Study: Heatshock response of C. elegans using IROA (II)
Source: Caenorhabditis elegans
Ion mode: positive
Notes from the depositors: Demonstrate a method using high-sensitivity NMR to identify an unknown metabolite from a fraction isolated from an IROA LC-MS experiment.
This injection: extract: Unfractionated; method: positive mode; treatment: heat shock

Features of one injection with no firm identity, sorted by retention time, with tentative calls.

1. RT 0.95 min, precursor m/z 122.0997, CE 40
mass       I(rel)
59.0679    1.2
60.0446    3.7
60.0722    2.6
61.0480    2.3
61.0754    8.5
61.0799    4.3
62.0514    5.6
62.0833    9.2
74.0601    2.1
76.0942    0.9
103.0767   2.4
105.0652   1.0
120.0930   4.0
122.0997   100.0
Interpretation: Formula: undetermined. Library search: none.

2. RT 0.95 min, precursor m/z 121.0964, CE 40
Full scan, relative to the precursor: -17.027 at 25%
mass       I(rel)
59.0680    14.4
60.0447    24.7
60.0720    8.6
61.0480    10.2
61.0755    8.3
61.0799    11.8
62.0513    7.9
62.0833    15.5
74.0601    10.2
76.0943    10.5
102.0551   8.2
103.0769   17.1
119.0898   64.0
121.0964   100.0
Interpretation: Precursor loses C2H4O2 to 61.0755. Low-mass fragments fit 74.0601 C3H8NO+, 60.0447 C2H6NO+. Formula: undetermined. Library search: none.

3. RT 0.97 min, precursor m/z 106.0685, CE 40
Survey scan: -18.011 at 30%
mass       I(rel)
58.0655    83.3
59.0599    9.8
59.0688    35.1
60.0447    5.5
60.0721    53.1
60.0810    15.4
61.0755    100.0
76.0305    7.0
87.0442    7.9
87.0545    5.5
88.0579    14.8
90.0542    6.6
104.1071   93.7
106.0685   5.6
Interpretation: Tentative composition C4H12NS+. The call may need more than this one scan. Some main peaks are unassigned, so the spectrum may be mixed.

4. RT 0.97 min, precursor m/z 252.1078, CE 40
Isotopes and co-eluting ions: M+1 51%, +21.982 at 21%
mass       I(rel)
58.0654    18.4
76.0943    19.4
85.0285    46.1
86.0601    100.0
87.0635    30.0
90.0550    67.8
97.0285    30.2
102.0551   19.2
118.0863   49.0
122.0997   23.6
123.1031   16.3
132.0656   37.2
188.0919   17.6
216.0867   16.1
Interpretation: Precursor loses 2 H2O to 216.0867, CH2O2 + H2O to 188.0919, C6H10O5 to 90.0550. Low-mass fragments fit 132.0656 C5H10NO3+, 118.0863 C5H12NO2+, 102.0551 C4H8NO2+, 90.0550 C3H8NO2+, 86.0601 C4H8NO+, 85.0285 C4H5O2+, 58.0654 C3H8N+. Formula: undetermined. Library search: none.

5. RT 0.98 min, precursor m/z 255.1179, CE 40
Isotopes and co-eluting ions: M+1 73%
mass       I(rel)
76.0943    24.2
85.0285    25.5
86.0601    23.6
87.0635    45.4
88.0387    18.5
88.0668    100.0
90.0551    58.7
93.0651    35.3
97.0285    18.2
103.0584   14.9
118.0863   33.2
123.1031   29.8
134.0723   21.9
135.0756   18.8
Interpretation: Precursor loses C6H10O5 to 93.0651. Low-mass fragments fit 118.0863 C5H12NO2+, 97.0285 C5H5O2+, 90.0551 C3H8NO2+, 86.0601 C4H8NO+, 85.0285 C4H5O2+. Formula: undetermined. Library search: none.

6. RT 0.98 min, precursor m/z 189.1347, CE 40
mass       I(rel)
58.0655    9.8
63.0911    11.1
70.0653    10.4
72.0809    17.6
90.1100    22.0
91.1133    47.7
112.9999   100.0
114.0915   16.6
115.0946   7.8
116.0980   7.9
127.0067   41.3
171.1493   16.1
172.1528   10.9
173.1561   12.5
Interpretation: Low-mass fragments fit 114.0915 C6H12NO+, 72.0809 C4H10N+, 70.0653 C4H8N+, 58.0655 C3H8N+. Formula: undetermined. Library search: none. The spectrum may be mixed.

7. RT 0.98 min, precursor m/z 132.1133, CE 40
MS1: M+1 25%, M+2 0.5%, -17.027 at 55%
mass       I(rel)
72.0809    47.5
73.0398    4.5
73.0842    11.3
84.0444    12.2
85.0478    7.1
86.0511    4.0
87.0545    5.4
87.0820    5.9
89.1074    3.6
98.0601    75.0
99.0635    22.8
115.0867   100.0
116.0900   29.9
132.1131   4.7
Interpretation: Precursor loses NH3 to 115.0867. Low-mass fragments fit 115.0867 C5H11N2O+, 72.0809 C4H10N+. Formula: undetermined. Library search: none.

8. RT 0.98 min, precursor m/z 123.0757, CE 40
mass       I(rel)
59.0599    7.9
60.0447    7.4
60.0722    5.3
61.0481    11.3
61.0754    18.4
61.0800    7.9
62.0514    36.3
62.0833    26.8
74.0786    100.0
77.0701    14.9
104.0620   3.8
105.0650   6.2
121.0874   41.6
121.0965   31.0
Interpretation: Low-mass fragments fit 60.0447 C2H6NO+. Formula: undetermined. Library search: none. The spectrum may be mixed.

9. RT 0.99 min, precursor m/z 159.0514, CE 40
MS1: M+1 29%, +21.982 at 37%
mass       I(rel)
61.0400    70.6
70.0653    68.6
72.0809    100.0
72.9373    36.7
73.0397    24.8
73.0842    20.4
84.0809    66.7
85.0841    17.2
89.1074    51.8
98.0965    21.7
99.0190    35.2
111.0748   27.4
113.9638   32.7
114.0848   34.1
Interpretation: Low-mass fragments fit 99.0190 C3H3N2O2+, 73.0397 C2H5N2O+. Formula: undetermined. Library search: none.

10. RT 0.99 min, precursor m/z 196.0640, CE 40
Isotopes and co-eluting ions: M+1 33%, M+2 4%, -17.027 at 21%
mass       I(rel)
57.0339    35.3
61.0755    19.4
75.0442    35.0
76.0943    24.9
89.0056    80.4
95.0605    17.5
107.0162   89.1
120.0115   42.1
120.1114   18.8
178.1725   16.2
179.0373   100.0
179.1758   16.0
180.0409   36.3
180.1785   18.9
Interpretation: Precursor loses NH3 to 179.0373. Low-mass fragments fit 95.0605 C5H7N2+, 75.0442 C3H7O2+, 57.0339 C3H5O+. Formula: undetermined. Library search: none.

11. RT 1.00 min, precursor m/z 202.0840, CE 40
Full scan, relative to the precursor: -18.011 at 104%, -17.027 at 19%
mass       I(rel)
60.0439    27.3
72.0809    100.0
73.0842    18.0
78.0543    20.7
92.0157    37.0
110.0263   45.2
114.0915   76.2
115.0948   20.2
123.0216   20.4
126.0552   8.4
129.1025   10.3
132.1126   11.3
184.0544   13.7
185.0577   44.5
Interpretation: Composition C5H17NO5P+; not identified further. This ion alone may not settle the call. Some main peaks are unassigned, so the spectrum may be mixed.

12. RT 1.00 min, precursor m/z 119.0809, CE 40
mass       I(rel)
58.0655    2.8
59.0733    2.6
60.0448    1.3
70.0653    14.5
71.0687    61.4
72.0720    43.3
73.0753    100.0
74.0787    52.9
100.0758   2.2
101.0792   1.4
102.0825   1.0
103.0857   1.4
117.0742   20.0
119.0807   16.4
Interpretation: Precursor loses CH2O2 to 73.0753. Low-mass fragments fit 70.0653 C4H8N+. Formula: undetermined. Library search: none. The spectrum may be mixed.

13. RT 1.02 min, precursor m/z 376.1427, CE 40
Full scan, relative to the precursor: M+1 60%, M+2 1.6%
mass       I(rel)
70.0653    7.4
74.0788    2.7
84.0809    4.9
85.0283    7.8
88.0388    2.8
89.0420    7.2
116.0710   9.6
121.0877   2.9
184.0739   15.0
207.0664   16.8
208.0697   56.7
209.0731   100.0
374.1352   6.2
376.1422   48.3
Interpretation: Low-mass fragments fit 116.0710 C5H10NO2+, 85.0283 C4H5O2+, 70.0653 C4H8N+. Formula: undetermined. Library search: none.

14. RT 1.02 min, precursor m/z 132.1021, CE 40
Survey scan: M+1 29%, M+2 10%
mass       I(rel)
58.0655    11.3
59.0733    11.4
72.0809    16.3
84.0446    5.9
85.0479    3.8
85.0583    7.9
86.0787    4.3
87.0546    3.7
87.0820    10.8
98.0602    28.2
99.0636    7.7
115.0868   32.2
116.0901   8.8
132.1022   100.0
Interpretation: Precursor loses C2H4O2 to 72.0809. Low-mass fragments fit 72.0809 C4H10N+, 58.0655 C3H8N+. Formula: undetermined. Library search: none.

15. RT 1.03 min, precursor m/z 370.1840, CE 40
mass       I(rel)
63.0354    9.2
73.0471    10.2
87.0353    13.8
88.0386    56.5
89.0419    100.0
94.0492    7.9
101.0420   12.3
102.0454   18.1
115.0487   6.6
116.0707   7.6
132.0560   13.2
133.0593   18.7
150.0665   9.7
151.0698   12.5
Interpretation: Low-mass fragments fit 132.0560 C7H6N3+, 116.0707 C5H10NO2+. Formula: undetermined. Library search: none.

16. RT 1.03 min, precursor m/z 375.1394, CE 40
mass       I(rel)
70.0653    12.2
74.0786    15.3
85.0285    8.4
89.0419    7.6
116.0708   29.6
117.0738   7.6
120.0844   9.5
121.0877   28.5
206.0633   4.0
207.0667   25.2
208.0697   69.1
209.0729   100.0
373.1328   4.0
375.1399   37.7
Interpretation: Low-mass fragments fit 116.0708 C5H10NO2+, 85.0285 C4H5O2+, 70.0653 C4H8N+. Formula: undetermined. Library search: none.

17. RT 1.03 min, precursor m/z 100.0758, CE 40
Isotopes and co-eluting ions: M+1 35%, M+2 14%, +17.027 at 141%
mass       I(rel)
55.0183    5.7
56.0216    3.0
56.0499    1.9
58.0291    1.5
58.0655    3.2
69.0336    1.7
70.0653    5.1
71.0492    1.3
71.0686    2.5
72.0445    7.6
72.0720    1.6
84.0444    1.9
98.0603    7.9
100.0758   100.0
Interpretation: Precursor loses C2H4 to 72.0445, CH2O to 70.0653, C2H2O to 58.0655, C2H7N to 55.0183. Low-mass fragments fit 98.0603 C5H8NO+, 84.0444 C4H6NO+, 72.0445 C3H6NO+, 71.0492 C4H7O+, 70.0653 C4H8N+, 69.0336 C4H5O+, 58.0655 C3H8N+, 58.0291 C2H4NO+, 56.0499 C3H6N+, 55.0183 C3H3O+. Formula: undetermined. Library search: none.

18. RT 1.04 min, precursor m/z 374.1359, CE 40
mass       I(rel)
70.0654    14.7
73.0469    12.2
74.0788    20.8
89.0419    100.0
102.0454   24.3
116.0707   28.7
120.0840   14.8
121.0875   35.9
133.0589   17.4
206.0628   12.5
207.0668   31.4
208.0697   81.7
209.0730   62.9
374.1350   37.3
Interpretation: Low-mass fragments fit 116.0707 C5H10NO2+, 70.0654 C4H8N+. Formula: undetermined. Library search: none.

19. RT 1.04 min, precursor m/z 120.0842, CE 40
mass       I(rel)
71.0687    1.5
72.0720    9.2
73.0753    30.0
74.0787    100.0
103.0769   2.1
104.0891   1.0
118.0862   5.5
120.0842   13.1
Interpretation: Precursor loses CH2O2 to 74.0787. Formula: undetermined. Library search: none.

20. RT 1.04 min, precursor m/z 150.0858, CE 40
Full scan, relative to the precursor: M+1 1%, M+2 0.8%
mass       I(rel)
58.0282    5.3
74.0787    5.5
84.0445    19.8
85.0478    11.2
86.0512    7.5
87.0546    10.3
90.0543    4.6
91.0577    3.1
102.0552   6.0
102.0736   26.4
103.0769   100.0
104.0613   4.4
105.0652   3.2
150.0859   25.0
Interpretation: Low-mass fragments fit 102.0552 C4H8NO2+. Formula: undetermined. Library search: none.

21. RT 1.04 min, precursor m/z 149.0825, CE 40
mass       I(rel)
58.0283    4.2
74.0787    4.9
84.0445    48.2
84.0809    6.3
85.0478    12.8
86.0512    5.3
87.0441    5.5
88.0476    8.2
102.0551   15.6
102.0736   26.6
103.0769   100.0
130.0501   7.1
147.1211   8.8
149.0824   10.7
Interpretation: Precursor loses CH2O2 to 103.0769. Low-mass fragments fit 87.0441 C4H7O2+, 84.0809 C5H10N+, 84.0445 C4H6NO+. Formula: undetermined. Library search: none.

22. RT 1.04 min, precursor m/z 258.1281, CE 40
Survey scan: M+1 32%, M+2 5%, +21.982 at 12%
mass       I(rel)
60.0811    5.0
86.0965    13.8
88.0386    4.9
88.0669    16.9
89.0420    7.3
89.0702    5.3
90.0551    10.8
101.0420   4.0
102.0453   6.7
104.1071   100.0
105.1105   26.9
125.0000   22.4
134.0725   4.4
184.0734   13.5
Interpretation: Low-mass fragments fit 104.1071 C5H14NO+, 90.0551 C3H8NO2+, 86.0965 C5H12N+, 60.0811 C3H10N+. Formula: undetermined. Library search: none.

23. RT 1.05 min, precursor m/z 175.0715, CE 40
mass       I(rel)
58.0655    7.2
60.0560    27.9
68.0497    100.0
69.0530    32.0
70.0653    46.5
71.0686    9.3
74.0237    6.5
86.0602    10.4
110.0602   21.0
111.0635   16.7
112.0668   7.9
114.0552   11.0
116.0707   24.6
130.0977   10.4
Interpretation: Low-mass fragments fit 116.0707 C5H10NO2+, 114.0552 C5H8NO2+, 110.0602 C6H8NO+, 86.0602 C4H8NO+, 74.0237 C2H4NO2+, 70.0653 C4H8N+, 68.0497 C4H6N+, 58.0655 C3H8N+. Formula: undetermined. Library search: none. The spectrum may be mixed.

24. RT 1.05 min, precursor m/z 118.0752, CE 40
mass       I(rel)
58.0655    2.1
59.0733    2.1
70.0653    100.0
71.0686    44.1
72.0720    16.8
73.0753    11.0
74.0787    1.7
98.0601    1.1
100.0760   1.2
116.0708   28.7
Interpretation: Low-mass fragments fit 70.0653 C4H8N+. Formula: undetermined. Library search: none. The spectrum may be mixed.

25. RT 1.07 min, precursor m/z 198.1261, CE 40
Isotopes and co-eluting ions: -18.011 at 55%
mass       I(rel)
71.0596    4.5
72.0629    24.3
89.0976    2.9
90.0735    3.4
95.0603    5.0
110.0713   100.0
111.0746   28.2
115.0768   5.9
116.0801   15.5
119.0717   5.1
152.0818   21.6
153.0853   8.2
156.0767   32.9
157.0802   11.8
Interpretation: Formula: undetermined. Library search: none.

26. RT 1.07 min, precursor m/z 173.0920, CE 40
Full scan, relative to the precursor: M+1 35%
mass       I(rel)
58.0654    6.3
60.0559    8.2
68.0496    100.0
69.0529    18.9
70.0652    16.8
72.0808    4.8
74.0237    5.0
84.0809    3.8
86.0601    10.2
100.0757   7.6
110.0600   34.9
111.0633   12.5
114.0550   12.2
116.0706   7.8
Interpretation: Low-mass fragments fit 116.0706 C5H10NO2+, 114.0550 C5H8NO2+, 110.0600 C6H8NO+, 100.0757 C5H10NO+, 86.0601 C4H8NO+, 70.0652 C4H8N+, 68.0496 C4H6N+, 58.0654 C3H8N+. Formula: undetermined. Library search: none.

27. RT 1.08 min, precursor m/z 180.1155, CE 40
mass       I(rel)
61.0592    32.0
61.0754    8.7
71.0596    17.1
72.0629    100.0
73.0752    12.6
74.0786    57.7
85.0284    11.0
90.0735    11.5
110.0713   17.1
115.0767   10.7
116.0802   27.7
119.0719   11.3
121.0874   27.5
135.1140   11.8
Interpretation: Formula: undetermined. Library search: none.

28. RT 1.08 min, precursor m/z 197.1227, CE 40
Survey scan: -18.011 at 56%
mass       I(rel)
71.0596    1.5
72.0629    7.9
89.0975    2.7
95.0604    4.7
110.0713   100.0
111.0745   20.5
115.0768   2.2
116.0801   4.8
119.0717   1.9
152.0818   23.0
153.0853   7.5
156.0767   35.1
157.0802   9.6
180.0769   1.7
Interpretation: Formula: undetermined. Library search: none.

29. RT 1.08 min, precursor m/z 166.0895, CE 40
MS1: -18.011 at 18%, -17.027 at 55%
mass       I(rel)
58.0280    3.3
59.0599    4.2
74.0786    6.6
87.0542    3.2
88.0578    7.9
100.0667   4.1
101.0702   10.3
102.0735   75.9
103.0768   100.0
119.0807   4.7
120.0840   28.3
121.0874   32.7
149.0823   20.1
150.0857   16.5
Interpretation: Precursor loses CH2O2 to 120.0840, CH2O2 + H2O to 102.0735. Formula: undetermined. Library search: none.
